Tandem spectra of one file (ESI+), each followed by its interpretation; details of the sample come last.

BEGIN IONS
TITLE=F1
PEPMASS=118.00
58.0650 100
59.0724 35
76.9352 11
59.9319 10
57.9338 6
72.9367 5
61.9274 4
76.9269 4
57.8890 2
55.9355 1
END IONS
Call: Reads as inorganic or metal-containing ion. A better scan would help confirm this. Estimated probability 0.78. Observed at 13.5 min.

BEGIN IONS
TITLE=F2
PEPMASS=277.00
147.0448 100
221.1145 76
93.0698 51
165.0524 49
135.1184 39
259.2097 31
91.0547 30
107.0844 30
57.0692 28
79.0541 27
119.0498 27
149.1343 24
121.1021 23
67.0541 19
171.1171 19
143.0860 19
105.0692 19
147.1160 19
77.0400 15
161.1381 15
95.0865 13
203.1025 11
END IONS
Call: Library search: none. No formula scored well. Low-mass fragments fit 93.0698 C7H9+, 79.0541 C6H7+, 67.0541 C5H7+. Observed at 13.5 min.

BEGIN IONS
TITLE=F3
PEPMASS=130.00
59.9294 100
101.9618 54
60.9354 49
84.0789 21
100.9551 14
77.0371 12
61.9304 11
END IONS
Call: Reads as inorganic or metal-containing ion. Estimated probability 0.80. Observed at 13.5 min.

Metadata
Source: Mus musculus
Mass spectrometer: ABI Sciex 5600 TripleTOF
Study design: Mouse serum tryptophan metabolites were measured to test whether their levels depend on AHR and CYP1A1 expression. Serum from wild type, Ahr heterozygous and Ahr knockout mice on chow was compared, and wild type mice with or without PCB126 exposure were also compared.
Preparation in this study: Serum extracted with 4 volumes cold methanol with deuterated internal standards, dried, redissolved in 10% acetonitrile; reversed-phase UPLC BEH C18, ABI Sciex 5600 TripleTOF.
Material: serum
Genotype: wild type
Treatment: none (chow diet)
Sample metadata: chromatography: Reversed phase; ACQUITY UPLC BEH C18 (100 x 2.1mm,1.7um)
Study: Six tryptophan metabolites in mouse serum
